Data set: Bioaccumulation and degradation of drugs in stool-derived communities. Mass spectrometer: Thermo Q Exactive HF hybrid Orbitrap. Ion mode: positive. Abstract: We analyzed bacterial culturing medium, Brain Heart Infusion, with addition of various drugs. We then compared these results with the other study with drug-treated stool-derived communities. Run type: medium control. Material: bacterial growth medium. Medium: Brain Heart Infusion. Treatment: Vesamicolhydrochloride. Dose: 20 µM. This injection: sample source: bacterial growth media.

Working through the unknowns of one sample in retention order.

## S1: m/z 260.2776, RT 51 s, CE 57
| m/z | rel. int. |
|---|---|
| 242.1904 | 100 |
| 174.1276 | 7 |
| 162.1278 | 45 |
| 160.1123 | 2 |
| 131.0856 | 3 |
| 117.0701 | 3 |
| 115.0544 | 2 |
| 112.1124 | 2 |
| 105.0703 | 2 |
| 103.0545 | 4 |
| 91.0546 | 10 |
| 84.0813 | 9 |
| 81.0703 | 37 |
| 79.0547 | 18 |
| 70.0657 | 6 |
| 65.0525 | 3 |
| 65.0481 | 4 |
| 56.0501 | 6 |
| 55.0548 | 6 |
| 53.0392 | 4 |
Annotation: Small ions: 56.0501 C3H6N+, 55.0548 C4H7+. No confident formula. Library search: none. The spectrum may be mixed.

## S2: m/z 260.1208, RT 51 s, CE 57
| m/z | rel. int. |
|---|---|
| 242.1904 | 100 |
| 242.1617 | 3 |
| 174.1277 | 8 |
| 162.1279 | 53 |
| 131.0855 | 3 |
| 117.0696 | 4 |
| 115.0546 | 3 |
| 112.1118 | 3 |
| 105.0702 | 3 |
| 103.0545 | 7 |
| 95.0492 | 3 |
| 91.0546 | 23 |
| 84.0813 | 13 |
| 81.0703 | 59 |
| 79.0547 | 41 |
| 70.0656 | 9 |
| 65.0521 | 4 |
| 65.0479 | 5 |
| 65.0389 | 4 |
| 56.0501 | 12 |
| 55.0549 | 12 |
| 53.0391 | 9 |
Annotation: Small ions: 103.0545 C8H7+, 91.0546 C7H7+, 81.0703 C6H9+, 79.0547 C6H7+, 70.0656 C4H8N+, 56.0501 C3H6N+, 55.0549 C4H7+, 53.0391 C4H5+. No confident formula. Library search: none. The spectrum may be mixed.

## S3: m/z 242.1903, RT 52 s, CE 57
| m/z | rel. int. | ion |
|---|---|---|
| 242.1905 | 100 | precursor |
| 225.1235 | 17 |  |
| 197.1286 | 8 |  |
| 174.1279 | 3 | C12H16N+ (loss of C5H8) |
| 160.1121 | 1 | C11H14N+ (loss of C6H10) |
| 138.1279 | 1 | C9H16N+ |
| 131.0857 | 2 | C10H11+ |
| 117.0702 | 1 | C9H9+ |
| 115.0546 | 2 | C9H7+ |
| 112.1123 | 1 | C7H14N+ |
| 105.0704 | 1 | C8H9+ |
| 103.0546 | 3 | C8H7+ |
| 94.0656 | 1 | C6H8N+ |
| 91.0547 | 6 | C7H7+ |
| 86.0969 | 14 | C5H12N+ |
| 84.0449 | 11 |  |
| 83.0860 | 1 | C6H11+ |
| 81.0704 | 6 | C6H9+ |
| 79.0548 | 3 | C6H7+ |
| 70.0657 | 5 | C4H8N+ |
| 56.0501 | 3 | C3H6N+ |
| 55.0548 | 2 | C4H7+ |
Annotation: Composition C17H24N+; not identified further. This ion alone may not settle the call. The spectrum may be mixed.

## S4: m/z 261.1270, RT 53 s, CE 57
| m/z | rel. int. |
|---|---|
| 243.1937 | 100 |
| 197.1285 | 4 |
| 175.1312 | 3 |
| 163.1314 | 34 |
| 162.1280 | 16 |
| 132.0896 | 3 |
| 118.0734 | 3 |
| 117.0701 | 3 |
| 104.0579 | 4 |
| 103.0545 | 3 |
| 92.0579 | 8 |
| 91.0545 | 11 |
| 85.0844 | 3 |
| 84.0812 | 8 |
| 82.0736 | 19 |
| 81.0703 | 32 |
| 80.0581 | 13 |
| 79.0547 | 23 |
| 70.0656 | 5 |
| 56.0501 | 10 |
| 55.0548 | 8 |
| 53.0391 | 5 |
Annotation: Composition C11H21N2O3S+; not identified further. A better scan would help confirm this. The spectrum may be mixed.

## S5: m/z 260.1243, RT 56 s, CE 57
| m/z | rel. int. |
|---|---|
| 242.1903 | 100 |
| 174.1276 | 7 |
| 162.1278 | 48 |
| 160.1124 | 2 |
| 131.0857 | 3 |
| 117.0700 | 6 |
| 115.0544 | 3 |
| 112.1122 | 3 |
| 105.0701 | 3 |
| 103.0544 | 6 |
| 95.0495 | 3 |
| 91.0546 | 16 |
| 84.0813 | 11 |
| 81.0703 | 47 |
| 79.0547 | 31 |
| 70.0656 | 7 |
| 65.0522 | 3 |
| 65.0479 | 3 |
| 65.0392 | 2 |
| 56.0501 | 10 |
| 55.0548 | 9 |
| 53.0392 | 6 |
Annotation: Small ions: 162.1278 C11H16N+, 117.0700 C9H9+, 103.0544 C8H7+, 91.0546 C7H7+, 84.0813 C5H10N+, 81.0703 C6H9+, 79.0547 C6H7+, 70.0656 C4H8N+, 56.0501 C3H6N+, 55.0548 C4H7+, 53.0392 C4H5+. No confident formula. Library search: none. The spectrum may be mixed.

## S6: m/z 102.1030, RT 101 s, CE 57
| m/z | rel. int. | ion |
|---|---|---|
| 102.1029 | 58 | precursor |
| 85.0767 | 18 | C4H9N2+ (loss of NH3) |
| 74.0969 | 16 |  |
| 72.0812 | 4 |  |
| 71.0176 | 2 |  |
| 60.0814 | 100 | C3H10N+ (loss of CH2N2) |
| 60.0562 | 11 |  |
| 58.0658 | 13 | C3H8N+ (loss of CH4N2) |
| 57.0705 | 3 |  |
| 56.0503 | 4 |  |
Annotation: Tentatively 2-propylguanidine, CCCN=C(N)N (C4H11N3, [M+H]+). Class: Organonitrogen compounds. The spectrum may be mixed.
Chance of each structure for C4H11N3 [M+H]+: 51% 2-propylguanidine, CCCN=C(N)N; 49% something else

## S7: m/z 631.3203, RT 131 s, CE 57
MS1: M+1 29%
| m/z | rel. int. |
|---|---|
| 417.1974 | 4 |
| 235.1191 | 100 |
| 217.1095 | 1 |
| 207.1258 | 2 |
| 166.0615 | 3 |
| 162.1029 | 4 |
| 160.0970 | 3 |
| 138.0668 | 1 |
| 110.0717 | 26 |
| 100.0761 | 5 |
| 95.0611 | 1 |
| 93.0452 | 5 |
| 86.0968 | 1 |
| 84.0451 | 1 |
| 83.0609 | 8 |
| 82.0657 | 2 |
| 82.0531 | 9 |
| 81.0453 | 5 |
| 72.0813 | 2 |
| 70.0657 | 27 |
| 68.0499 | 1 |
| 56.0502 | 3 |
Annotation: Small ions: 110.0717 C5H8N3+, 100.0761 C5H10NO+, 93.0452 C5H5N2+, 83.0609 C4H7N2+, 70.0657 C4H8N+. No confident formula. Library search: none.

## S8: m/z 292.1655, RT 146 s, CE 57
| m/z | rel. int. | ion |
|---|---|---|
| 292.1656 | 100 | precursor |
| 275.1388 | 43 |  |
| 250.9482 | 2 |  |
| 247.1448 | 5 | C14H19N2O2+ (loss of CH3NO) |
| 202.1226 | 5 | C13H16NO+ (loss of C2H6N2O2) |
| 169.0971 | 3 | C8H13N2O2+ |
| 146.0603 | 8 | C9H8NO+ |
| 141.1028 | 2 | C7H13N2O+ |
| 136.0759 | 18 | C8H10NO+ |
| 135.0677 | 2 |  |
| 129.1025 | 7 | C6H13N2O+ |
| 119.0490 | 6 | C8H7O+ |
| 114.0420 | 3 |  |
| 113.0345 | 3 | C4H5N2O2+ |
| 112.0759 | 6 | C6H10NO+ |
| 107.0496 | 38 | C7H7O+ |
| 95.0499 | 2 | C6H7O+ |
| 91.0547 | 14 | C7H7+ |
| 85.0401 | 32 | C3H5N2O+ |
| 84.0813 | 24 | C5H10N+ |
| 67.0547 | 6 | C5H7+ |
| 56.0502 | 3 | C3H6N+ |
Annotation: Ion C15H22N3O3+, likely [M+H]+ of C15H21N3O3; structure open.

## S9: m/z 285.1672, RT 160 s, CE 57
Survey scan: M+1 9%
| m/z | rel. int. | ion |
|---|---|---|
| 285.1674 | 100 | precursor |
| 268.1405 | 7 | C11H18N5O3+ (loss of NH3) |
| 267.1563 | 2 |  |
| 251.1140 | 7 |  |
| 226.1186 | 5 | C10H16N3O3+ (loss of CH5N3) |
| 225.1347 | 2 | C10H17N4O2+ (loss of CH4N2O) |
| 209.0921 | 32 |  |
| 208.1085 | 5 | C10H14N3O2+ (loss of CH7N3O) |
| 181.0973 | 39 | C9H13N2O2+ |
| 139.0503 | 7 | C6H7N2O2+ |
| 138.0910 | 2 | C8H12NO+ |
| 137.0711 | 2 | C7H9N2O+ |
| 136.0759 | 2 | C8H10NO+ |
| 115.0868 | 3 | C5H11N2O+ |
| 108.0810 | 3 | C7H10N+ |
| 98.0605 | 6 | C5H8NO+ |
| 84.0449 | 27 | C4H6NO+ |
| 80.0497 | 2 | C5H6N+ |
| 71.0496 | 2 | C4H7O+ |
| 70.0657 | 28 | C4H8N+ |
| 68.0499 | 3 | C4H6N+ |
| 56.0500 | 2 | C3H6N+ |
Annotation: Ion C11H21N6O3+, likely [M+H]+ of C11H20N6O3; structure open.
Chance of each structure for C11H20N6O3 [M+H]+: 14% N=C(N)NCCCC1NC(=O)C(CCC(N)=O)NC1=O (in silico); 86% something else
